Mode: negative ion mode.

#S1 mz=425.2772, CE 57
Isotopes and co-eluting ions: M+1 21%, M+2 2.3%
425.277 100 C21H37N4O5- precursor
213.123 25 C10H17N2O3-
169.133 14 C9H17N2O-
115.087 8 C5H11N2O-
80.942 6
53.978 5
Identity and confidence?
C21H37N4O5-; most likely C21H38N4O5 as [M-H]-. No structure assigned. A better scan would help confirm this. Retention 2.1 min.
Ranked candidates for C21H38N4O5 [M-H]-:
  0.06 CC(C)CC(NC(=O)C(N)C(C)C)C(=O)N1CCCC1C(=O)NC(C(=O)O)C(C)C
  0.03 CC(C)CC(N)C(=O)NC(C(=O)N1CCCC1C(=O)NC(C(=O)O)C(C)C)C(C)C (in silico)
  0.03 CCC(C)C(NC(=O)C(N)C(C)C)C(=O)N1CCCC1C(=O)NC(C(=O)O)C(C)C (in silico)
  0.88 other

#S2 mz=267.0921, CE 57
135.030 100 C5H3N4O-
92.024 17 C4H2N3-
126.030 12 C4H4N3O2-
108.020 9 C4H2N3O-
65.997 3
65.013 2
Identity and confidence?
Ion formula probably C11H15N4O2S-. The spectrum may be mixed. Retention 2.1 min.
Ranked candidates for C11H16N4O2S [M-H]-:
  0.14 CSCCC1NC(=O)C(Cc2cnc[nH]2)NC1=O (in silico)
  0.86 other

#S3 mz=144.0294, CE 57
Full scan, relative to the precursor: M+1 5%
100.003 100 C3H2NO3- loss of C2H4O
72.008 41 C2H2NO2- loss of C3H4O2
119.030 16
Which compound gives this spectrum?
C5H6NO4-; most likely C5H7NO4 as [M-H]-. No structure assigned. Retention 2.1 min.

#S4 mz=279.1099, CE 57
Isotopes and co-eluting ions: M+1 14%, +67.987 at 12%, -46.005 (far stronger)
233.104 100 C11H13N4O2- loss of CH2O2
153.066 27 C7H9N2O2-
206.753 21
118.667 21
87.471 21
115.499 21
99.837 20
What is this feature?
Composition C12H15N4O4-; not identified further. A better scan would help confirm this. Retention 2.1 min.

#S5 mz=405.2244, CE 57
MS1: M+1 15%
405.225 100 C18H33N2O8- precursor
285.182 98 C14H25N2O4-
130.087 77 C6H12NO2-
184.170 46 C11H22NO-
315.193 46 C15H27N2O5- loss of C3H6O3
124.101 29
Annotation?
C18H33N2O8-; most likely C18H34N2O8 as [M-H]-. No structure assigned. A better scan would help confirm this. Retention 2.1 min.

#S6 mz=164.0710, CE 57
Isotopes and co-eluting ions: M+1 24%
147.044 100 C9H7O2- loss of NH3
164.071 78 C9H10NO2- precursor
72.008 21 C2H2NO2- loss of C7H8
106.528 9
83.199 9
57.216 9
What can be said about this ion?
Phenylalanine, NC(Cc1ccccc1)C(=O)O; C9H11NO2, [M-H]-. No standard was run. Likely class: Carboxylic acids and derivatives. Retention 2.1 min.
Ranked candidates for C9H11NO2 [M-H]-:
  0.97 Phenylalanine, NC(Cc1ccccc1)C(=O)O
  0.03 other

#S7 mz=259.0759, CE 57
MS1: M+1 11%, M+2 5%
259.076 100 C10H15N2O4S- precursor
167.082 31 C8H11N2O2- loss of C2H4O2S
82.029 16 C4H4NO-
215.086 15 C9H15N2O2S- loss of CO2
211.072 10 C9H11N2O4- loss of CH4S
186.111 2
226.011 2
205.879 2
What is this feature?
[M-H]- of C10H16N2O4S; probably PyroGlu-Met, CSCCC(NC(=O)C1CCC(=O)N1)C(=O)O or a near isomer. Likely class: Carboxylic acids and derivatives. Retention 2.1 min.
Ranked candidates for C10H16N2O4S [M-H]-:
  0.71 PyroGlu-Met, CSCCC(NC(=O)C1CCC(=O)N1)C(=O)O
  0.29 other

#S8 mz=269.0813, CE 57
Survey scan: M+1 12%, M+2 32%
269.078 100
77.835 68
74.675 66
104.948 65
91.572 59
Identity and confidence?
Composition C11H14ClN4O2-; not identified further. This ion alone may not settle the call. Some main peaks are unassigned, so the spectrum may be mixed. Retention 2.1 min.

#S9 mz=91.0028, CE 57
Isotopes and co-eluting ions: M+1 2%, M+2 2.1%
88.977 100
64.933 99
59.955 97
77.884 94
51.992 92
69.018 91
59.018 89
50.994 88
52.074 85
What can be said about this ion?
Likely inorganic or metal-containing ion. A better scan would help confirm this. Retention 2.1 min.

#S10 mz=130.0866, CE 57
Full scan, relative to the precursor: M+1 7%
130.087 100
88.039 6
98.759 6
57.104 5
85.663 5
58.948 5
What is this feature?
Composition C6H12NO2-; not identified further. A better scan would help confirm this. Retention 2.1 min.

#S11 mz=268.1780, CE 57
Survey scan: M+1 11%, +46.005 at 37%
226.156 100 C11H20N3O2- loss of CH2N2
268.178 99 C12H22N5O2- precursor
135.031 17 C5H3N4O-
111.019 14 C4H3N2O2-
136.034 12
251.152 9 C12H19N4O2- loss of NH3
140.082 5 C6H10N3O-
140.070 5 C7H10NO2-
58.040 5
167.071 5
154.123 4 C9H16NO-
166.124 3
129.103 3
188.887 3
Best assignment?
C12H22N5O2-; most likely C12H23N5O2 as [M-H]-. No structure assigned. Likely class: Carboxylic acids and derivatives. Retention 2.1 min.
Ranked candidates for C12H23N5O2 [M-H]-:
  0.31 cyclo(L-Leu-Arg), CC(C)CC1NC(=O)C(CCCNC(=N)N)NC1=O
  0.04 CCC(C)C1NC(=O)C(CCCNC(=N)N)NC1=O (in silico)
  0.65 other

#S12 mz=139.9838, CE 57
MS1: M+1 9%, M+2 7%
95.934 100
139.984 66 C2H6NO2S2- precursor
76.022 12 C2H6NS- loss of O2S
125.911 6
Best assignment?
Ion formula probably C2H6NO2S2-. Likely class: Sulfonyls. Retention 2.1 min.
Ranked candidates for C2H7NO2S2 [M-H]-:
  0.48 Thiotaurine, NCCS(=O)(O)=S
  0.52 other

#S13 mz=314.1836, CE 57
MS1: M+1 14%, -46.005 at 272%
268.177 100 C12H22N5O2- loss of CH2O2
88.039 78 C3H6NO2-
130.087 61 C6H12NO2-
79.009 40
74.890 39
226.189 38 C12H24N3O- loss of CN2O3
98.917 35
Best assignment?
Ion formula probably C13H24N5O4-. This ion alone may not settle the call. Retention 2.1 min.

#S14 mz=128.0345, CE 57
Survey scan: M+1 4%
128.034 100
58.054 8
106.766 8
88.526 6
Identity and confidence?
Ion formula probably C5H6NO3-. A better scan would help confirm this. Retention 2.1 min.

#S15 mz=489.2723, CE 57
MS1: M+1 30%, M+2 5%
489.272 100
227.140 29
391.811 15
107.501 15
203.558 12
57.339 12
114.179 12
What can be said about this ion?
Ion formula probably C25H37N4O6-. A better scan would help confirm this. Retention 2.1 min.

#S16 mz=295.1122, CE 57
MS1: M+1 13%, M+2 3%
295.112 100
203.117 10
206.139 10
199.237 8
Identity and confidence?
Ion formula probably C14H19N2O3S-. A better scan would help confirm this. Retention 2.2 min.

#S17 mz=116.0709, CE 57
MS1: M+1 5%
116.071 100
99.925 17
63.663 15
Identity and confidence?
Composition C5H10NO2-; not identified further. A better scan would help confirm this. Retention 2.2 min.

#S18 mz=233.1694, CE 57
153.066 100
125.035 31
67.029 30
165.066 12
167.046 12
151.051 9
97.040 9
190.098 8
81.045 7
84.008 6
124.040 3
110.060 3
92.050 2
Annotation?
No confident formula. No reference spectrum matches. The spectrum may be mixed. Retention 2.2 min.

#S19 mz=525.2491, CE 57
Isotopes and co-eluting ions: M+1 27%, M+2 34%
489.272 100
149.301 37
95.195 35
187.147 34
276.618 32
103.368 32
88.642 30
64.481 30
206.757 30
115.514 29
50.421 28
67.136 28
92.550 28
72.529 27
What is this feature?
Ion formula probably C25H38ClN4O6-. This ion alone may not settle the call. Some main peaks are unassigned, so the spectrum may be mixed. Retention 2.2 min.

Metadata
MS platform: Thermo Q Exactive HF hybrid Orbitrap
Dose: 20 µM
Run type: medium control
Medium: Brain Heart Infusion
Treatment: Venlafaxinehydrochloride
Material: bacterial growth medium
Run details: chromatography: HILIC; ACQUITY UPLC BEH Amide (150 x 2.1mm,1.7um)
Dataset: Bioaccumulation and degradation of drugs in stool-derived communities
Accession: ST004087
